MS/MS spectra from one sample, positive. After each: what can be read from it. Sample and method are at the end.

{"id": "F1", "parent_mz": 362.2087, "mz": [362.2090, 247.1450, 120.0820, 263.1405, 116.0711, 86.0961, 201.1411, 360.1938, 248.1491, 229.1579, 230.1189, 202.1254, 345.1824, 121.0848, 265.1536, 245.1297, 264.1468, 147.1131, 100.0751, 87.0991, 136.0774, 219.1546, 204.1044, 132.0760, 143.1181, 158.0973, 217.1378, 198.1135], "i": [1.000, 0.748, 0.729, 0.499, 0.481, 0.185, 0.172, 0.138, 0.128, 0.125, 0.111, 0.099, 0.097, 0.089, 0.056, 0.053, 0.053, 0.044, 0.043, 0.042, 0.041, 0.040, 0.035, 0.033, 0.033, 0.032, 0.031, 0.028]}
[M+H]+ of C19H27N3O4; a weak lead is Val-Phe-Pro, CC(C)C(N)C(=O)NC(Cc1ccccc1)C(=O)N1CCCC1C(=O)O or something close to it. Class: Carboxylic acids and derivatives. Estimated probability 0.51. tR 2.6 min.
Fragment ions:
362.2090 C19H28N3O4+ (precursor)
345.1824 C19H25N2O4+
265.1536 C14H21N2O3+
263.1405 C14H19N2O3+
247.1450 C14H19N2O2+
245.1297 C14H17N2O2+
230.1189 C14H16NO2+
204.1044 C12H14NO2+
202.1254 C13H16NO+
201.1411 C13H17N2+
158.0973 C11H12N+
147.1131 C6H15N2O2+
143.1181 C7H15N2O+
136.0774 C8H10NO+
132.0760 C4H10N3O2+
120.0820 C8H10N+
116.0711 C5H10NO2+
100.0751 C5H10NO+
86.0961 C5H12N+

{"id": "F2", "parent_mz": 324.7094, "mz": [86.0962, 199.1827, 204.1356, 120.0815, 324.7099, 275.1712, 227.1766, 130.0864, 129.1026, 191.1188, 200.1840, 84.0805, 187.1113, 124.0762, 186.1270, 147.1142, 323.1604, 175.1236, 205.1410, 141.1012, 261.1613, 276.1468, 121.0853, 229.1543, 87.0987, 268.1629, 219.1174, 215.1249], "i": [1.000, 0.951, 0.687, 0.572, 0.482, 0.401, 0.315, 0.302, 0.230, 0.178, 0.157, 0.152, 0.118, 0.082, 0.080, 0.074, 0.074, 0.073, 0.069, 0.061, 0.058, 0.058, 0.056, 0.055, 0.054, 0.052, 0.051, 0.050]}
By mass alone: 86.0962 C5H12N+, 84.0805 C5H10N+. No formula scored well. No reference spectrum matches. tR 2.6 min.

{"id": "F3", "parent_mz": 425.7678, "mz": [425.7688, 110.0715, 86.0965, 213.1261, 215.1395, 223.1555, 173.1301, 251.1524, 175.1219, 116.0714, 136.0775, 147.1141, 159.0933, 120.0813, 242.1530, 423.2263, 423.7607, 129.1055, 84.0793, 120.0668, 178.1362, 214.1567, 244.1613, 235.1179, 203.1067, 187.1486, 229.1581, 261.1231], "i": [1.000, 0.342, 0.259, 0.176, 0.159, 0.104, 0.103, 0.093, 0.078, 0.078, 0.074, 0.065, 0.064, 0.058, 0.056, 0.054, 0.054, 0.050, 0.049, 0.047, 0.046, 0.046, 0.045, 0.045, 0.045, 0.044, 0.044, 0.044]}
By mass alone: 116.0714 C5H10NO2+, 86.0965 C5H12N+, 84.0793 C5H10N+. No formula scored well. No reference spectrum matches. tR 2.6 min.

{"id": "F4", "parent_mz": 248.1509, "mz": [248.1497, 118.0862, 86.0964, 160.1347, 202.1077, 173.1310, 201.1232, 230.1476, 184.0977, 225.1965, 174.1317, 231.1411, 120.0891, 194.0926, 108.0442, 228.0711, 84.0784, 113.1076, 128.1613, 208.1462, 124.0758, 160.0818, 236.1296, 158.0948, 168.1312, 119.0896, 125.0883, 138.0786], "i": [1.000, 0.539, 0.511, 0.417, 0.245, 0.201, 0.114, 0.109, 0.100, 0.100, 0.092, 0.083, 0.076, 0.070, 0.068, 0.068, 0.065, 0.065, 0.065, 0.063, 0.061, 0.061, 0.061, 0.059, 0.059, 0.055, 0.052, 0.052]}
Ion formula probably C11H22NO5+. This scan alone may not settle the call. Estimated probability 0.69. tR 2.6 min.
Fragment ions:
248.1497 C11H22NO5+ (precursor)
202.1077 C9H16NO4+
184.0977 C9H14NO3+
160.1347 C8H18NO2+
124.0758 C7H10NO+
118.0862 C5H12NO2+
108.0442 C6H6NO+
86.0964 C5H12N+

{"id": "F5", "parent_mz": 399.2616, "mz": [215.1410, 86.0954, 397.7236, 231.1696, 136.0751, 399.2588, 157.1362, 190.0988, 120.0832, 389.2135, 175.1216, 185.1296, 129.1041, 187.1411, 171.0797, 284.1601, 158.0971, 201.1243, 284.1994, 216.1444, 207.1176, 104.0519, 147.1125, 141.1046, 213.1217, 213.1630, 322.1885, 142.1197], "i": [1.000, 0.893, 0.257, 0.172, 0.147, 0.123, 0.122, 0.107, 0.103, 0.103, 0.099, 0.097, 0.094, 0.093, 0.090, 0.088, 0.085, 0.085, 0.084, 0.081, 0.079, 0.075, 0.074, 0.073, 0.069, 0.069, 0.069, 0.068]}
Ion formula probably C19H35N4O5+. Estimated probability 0.53. tR 2.7 min.
Fragment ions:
399.2588 C19H35N4O5+ (precursor)
284.1994 C14H26N3O3+
284.1601 C13H22N3O4+
231.1696 C11H23N2O3+
215.1410 C10H19N2O3+
213.1217 C5H17N4O5+
207.1176 C16H15+
201.1243 C9H17N2O3+
190.0988 C10H12N3O+
185.1296 C9H17N2O2+
158.0971 C11H12N+
147.1125 C6H15N2O2+
141.1046 C7H13N2O+
136.0751 C8H10NO+
129.1041 C6H13N2O+
86.0954 C5H12N+

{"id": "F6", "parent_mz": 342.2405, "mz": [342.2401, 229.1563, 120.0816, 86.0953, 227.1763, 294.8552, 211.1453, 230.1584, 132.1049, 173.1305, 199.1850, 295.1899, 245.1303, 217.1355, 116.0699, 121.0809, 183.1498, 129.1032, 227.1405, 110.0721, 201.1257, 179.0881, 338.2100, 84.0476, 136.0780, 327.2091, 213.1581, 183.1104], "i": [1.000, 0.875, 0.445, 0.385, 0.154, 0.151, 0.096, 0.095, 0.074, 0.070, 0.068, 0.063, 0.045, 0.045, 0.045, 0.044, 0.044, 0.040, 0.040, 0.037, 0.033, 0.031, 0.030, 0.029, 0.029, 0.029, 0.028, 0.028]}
Likely diprotin A, CCC(C)C(N)C(=O)N1CCCC1C(=O)NC(C(=O)O)C(C)CC or a close isomer (C17H31N3O4, [M+H]+). Estimated probability 0.90. tR 2.7 min.
Fragment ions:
342.2401 C17H32N3O4+ (precursor)
229.1563 C11H21N2O3+
227.1763 C12H23N2O2+
227.1405 C11H19N2O3+
211.1453 C11H19N2O2+
183.1498 C10H19N2O+
173.1305 C8H17N2O2+
129.1032 C6H13N2O+
120.0816 C8H10N+
116.0699 C5H10NO2+
110.0721 C5H8N3+
86.0953 C5H12N+
Chance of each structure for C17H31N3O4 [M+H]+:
diprotin A, CCC(C)C(N)C(=O)N1CCCC1C(=O)NC(C(=O)O)C(C)CC 0.31
Leu-Pro-Ile, CCC(C)C(NC(=O)C1CCCN1C(=O)C(N)CC(C)C)C(=O)O 0.06
Ile-Pro-Leu, CCC(C)C(N)C(=O)N1CCCC1C(=O)NC(CC(C)C)C(=O)O 0.04
Leu-Pro-Leu, CC(C)CC(N)C(=O)N1CCCC1C(=O)NC(CC(C)C)C(=O)O 0.03
something else 0.56

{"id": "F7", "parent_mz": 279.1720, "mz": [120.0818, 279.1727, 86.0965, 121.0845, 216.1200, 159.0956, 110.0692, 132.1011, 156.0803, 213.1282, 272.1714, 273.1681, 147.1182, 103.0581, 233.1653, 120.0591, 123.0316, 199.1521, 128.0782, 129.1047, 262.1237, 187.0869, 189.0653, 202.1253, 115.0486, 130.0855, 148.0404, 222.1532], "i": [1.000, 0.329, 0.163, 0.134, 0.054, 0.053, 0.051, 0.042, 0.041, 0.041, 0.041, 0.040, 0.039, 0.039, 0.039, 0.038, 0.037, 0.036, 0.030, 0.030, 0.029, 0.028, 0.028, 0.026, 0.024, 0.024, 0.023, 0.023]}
[M+H]+ of C15H22N2O3; a weak lead is H-Phe-Leu-OH, CC(C)CC(NC(=O)C(N)Cc1ccccc1)C(=O)O or something close to it. Class: Carboxylic acids and derivatives. Estimated probability 0.52. tR 2.7 min.
Fragment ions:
279.1727 C15H23N2O3+ (precursor)
132.1011 C6H14NO2+
120.0818 C8H10N+
86.0965 C5H12N+

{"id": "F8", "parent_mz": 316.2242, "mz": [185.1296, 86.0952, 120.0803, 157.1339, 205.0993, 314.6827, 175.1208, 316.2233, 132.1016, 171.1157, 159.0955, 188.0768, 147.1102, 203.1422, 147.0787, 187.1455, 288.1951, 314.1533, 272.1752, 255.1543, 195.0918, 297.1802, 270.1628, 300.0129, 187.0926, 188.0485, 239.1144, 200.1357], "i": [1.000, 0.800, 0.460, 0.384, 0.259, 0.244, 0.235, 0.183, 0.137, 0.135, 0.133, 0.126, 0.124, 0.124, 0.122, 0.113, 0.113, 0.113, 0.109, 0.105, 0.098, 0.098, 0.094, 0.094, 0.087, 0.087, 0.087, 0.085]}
C15H30N3O4+; most likely C15H29N3O4 as [M+H]+. No structure assigned. This scan alone may not settle the call. Estimated probability 0.92. tR 2.7 min.
Fragment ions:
316.2233 C15H30N3O4+ (precursor)
288.1951 C13H26N3O4+
187.1455 C9H19N2O2+
185.1296 C9H17N2O2+
171.1157 C13H15+
157.1339 C8H17N2O+
147.0787 C5H11N2O3+
132.1016 C6H14NO2+
120.0803 C8H10N+
86.0952 C5H12N+

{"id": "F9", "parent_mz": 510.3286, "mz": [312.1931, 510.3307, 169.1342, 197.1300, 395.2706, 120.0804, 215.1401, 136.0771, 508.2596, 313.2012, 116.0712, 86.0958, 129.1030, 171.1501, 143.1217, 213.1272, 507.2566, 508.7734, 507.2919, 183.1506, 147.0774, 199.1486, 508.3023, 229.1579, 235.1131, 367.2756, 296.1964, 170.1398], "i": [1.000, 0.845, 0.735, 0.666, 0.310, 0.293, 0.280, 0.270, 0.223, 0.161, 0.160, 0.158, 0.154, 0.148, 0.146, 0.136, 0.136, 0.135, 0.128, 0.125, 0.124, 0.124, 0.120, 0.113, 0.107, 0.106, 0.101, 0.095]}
[M+H]+ of C25H43N5O6; a weak lead is CC(C)C(N)C(=O)NC(C(=O)N1CCCC1C(=O)NC(C(=O)N1CCCC1C(=O)O)C(C)C)C(C)C or something close to it. Estimated probability 0.51. tR 2.7 min.
Fragment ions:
510.3307 C25H44N5O6+ (precursor)
313.2012 C17H29O5+
312.1931 C15H26N3O4+
235.1131 C17H15O+
215.1401 C10H19N2O3+
213.1272 C15H17O+
199.1486 C15H19+
197.1300 C10H17N2O2+
183.1506 C10H19N2O+
171.1501 C9H19N2O+
169.1342 C9H17N2O+
147.0774 C5H11N2O3+
136.0771 C8H10NO+
129.1030 C6H13N2O+
120.0804 C8H10N+
116.0712 C5H10NO2+
86.0958 C5H12N+
Chance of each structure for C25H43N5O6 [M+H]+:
CC(C)C(N)C(=O)NC(C(=O)N1CCCC1C(=O)NC(C(=O)N1CCCC1C(=O)O)C(C)C)C(C)C 0.41
CC(C)C(N)C(=O)NC(C(=O)NC(C(=O)N1CCCC1C(=O)N1CCCC1C(=O)O)C(C)C)C(C)C 0.07
CC(C)C(NC(=O)C1CCCN1)C(=O)NC(C(=O)NC(C(=O)N1CCCC1C(=O)O)C(C)C)C(C)C (in silico) 0.03
something else 0.49

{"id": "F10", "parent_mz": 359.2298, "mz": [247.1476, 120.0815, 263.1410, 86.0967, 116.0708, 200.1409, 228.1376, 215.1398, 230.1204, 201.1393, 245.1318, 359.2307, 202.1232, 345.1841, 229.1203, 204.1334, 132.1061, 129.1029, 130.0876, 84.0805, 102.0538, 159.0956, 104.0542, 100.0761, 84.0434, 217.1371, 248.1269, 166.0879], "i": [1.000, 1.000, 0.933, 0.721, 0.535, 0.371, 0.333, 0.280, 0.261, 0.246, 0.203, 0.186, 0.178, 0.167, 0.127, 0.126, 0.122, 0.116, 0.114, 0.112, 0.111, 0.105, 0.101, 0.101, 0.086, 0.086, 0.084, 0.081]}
Ion formula probably C16H31N4O5+. Estimated probability 0.59. tR 2.7 min.
Fragment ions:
359.2307 C16H31N4O5+ (precursor)
263.1410 C14H19N2O3+
247.1476 C14H19N2O2+
245.1318 C14H17N2O2+
230.1204 C14H16NO2+
229.1203 C10H17N2O4+
215.1398 C10H19N2O3+
204.1334 C8H18N3O3+
202.1232 C13H16NO+
201.1393 C13H17N2+
200.1409 C9H18N3O2+
166.0879 C9H12NO2+
130.0876 C6H12NO2+
129.1029 C6H13N2O+
120.0815 C8H10N+
116.0708 C5H10NO2+
100.0761 C5H10NO+
86.0967 C5H12N+
84.0805 C5H10N+

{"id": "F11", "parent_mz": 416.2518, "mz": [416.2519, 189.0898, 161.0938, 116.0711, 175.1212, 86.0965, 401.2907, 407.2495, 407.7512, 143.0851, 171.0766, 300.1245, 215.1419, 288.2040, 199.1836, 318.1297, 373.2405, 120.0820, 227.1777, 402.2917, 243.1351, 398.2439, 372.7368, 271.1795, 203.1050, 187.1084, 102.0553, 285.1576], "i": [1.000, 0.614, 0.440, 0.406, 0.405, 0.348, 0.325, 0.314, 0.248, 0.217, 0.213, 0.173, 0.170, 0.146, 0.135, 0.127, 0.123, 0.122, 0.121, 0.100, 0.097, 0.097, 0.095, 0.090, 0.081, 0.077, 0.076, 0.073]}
Mass differences fit H2O to 398.2439. By mass alone: 116.0711 C5H10NO2+, 102.0553 C4H8NO2+, 86.0965 C5H12N+. No formula scored well. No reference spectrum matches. tR 2.7 min.

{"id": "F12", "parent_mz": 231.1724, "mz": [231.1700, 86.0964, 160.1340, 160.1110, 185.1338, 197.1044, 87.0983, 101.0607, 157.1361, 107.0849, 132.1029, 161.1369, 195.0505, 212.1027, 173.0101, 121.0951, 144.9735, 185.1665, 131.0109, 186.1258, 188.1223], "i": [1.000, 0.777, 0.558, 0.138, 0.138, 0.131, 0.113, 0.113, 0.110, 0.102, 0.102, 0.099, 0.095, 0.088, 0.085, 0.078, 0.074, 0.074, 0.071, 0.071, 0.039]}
C11H23N2O3+; most likely C11H22N2O3 as [M+H]+. No structure assigned. This scan alone may not settle the call. Estimated probability 0.80. tR 2.7 min.
Fragment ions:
231.1700 C11H23N2O3+ (precursor)
185.1665 C10H21N2O+
160.1340 C8H18NO2+
160.1110 C11H14N+
132.1029 C6H14NO2+
107.0849 C8H11+
101.0607 C5H9O2+
86.0964 C5H12N+
Chance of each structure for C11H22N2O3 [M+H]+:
ethyl 2-[[(2S)-2-aminopropanoyl]amino]-3-methylpentanoate, CCOC(=O)C(NC(=O)C(C)N)C(C)CC 0.12
something else 0.88

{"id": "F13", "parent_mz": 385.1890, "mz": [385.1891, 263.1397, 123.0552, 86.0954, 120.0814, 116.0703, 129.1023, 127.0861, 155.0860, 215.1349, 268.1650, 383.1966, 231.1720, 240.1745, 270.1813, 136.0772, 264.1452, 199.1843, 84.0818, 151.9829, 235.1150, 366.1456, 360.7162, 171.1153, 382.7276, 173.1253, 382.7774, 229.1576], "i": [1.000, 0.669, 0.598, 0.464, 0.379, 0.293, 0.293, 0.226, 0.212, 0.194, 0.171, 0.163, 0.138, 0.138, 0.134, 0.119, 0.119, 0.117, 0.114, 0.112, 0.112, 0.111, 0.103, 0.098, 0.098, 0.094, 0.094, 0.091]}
By mass alone: 116.0703 C5H10NO2+, 86.0954 C5H12N+, 84.0818 C5H10N+. No formula scored well. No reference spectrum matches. tR 2.8 min.

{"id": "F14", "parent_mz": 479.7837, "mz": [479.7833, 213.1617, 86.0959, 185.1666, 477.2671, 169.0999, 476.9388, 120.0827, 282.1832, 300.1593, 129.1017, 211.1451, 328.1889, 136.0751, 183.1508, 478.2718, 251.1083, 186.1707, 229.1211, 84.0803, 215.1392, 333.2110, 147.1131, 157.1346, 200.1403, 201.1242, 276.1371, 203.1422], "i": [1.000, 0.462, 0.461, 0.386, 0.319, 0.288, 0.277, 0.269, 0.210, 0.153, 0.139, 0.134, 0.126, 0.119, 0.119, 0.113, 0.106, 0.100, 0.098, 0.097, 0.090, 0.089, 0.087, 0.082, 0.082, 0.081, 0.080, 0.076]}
By mass alone: 86.0959 C5H12N+, 84.0803 C5H10N+. No formula scored well. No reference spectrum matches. tR 2.8 min.

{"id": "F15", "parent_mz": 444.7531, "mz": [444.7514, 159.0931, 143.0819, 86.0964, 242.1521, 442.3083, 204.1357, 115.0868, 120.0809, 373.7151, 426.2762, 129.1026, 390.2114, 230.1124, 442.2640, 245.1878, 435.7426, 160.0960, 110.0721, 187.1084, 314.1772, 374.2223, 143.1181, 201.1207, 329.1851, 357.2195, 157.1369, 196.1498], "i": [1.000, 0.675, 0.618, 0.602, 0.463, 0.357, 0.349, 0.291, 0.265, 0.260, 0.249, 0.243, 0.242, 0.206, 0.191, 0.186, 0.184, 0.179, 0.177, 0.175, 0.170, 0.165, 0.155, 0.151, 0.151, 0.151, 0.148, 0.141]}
By mass alone: 115.0868 C5H11N2O+, 86.0964 C5H12N+. No formula scored well. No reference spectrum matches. tR 2.8 min.

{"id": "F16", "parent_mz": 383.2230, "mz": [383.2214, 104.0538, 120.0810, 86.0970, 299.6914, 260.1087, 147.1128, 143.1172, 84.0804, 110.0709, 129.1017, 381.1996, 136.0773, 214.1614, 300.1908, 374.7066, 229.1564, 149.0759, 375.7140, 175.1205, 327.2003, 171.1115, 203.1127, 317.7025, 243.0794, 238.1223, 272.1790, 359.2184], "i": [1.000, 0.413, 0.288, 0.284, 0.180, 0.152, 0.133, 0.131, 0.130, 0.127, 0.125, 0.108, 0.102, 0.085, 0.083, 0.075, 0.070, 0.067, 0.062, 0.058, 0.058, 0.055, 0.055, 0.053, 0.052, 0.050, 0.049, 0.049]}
By mass alone: 86.0970 C5H12N+, 84.0804 C5H10N+. No formula scored well. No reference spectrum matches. tR 2.8 min.

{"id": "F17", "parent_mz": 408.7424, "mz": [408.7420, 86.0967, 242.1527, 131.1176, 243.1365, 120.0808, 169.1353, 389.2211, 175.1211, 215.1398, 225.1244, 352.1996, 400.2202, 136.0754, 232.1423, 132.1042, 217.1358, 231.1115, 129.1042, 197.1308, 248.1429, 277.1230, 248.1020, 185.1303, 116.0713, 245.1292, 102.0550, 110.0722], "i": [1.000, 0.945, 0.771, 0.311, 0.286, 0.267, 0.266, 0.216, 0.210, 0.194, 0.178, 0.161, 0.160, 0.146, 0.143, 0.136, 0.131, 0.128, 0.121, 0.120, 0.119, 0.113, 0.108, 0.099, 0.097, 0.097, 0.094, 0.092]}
By mass alone: 132.1042 C6H14NO2+, 116.0713 C5H10NO2+, 102.0550 C4H8NO2+, 86.0967 C5H12N+. No formula scored well. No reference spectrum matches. tR 2.9 min.

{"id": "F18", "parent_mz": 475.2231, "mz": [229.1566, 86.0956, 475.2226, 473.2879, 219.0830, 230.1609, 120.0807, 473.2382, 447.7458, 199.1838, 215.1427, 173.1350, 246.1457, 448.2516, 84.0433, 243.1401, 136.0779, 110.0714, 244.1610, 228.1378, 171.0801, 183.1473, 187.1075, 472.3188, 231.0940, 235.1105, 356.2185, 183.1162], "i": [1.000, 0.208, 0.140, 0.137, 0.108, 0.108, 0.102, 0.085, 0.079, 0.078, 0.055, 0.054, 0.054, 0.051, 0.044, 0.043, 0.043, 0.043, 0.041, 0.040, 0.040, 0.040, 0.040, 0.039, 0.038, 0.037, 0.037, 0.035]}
C20H35N4O7S+; most likely C20H34N4O7S as [M+H]+. No structure assigned. Estimated probability 0.76. tR 2.9 min.
Fragment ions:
475.2226 C20H35N4O7S+ (precursor)
246.1457 C10H20N3O4+
229.1566 C11H21N2O3+
215.1427 C15H19O+
120.0807 C8H10N+
110.0714 C5H8N3+
86.0956 C5H12N+
Chance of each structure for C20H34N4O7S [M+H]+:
CCC(C)C(NC(=O)C1CCCN1C(=O)C(CCSC)NC(=O)C(N)CC(=O)O)C(=O)O (in silico) 0.09
CSCCC(NC(=O)C(N)CC(=O)O)C(=O)N1CCCC1C(=O)NC(CC(C)C)C(=O)O (in silico) 0.04
something else 0.87

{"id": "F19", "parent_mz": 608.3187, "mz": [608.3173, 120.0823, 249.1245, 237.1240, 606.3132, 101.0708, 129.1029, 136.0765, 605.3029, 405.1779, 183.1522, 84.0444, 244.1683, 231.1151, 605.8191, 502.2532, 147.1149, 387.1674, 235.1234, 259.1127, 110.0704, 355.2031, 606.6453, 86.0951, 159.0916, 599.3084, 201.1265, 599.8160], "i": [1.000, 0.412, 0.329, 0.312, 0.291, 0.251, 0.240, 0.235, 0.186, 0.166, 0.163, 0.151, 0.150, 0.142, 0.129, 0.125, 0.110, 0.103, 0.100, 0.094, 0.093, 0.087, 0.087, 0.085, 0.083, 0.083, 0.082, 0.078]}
By mass alone: 101.0708 C4H9N2O+, 86.0951 C5H12N+. No formula scored well. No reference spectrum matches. tR 2.9 min.

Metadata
Source: Mus musculus
Mass spectrometer: maXis
Strain: C57Bl/6
Treatment: high-fat diet
Antibiotics: none
Time: 11 months
Extract: ethanol-water (9:1)
Method: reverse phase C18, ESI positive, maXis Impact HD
Health: obese, CD8KO
Genotype: Cd8a knockout
Material: feces
Data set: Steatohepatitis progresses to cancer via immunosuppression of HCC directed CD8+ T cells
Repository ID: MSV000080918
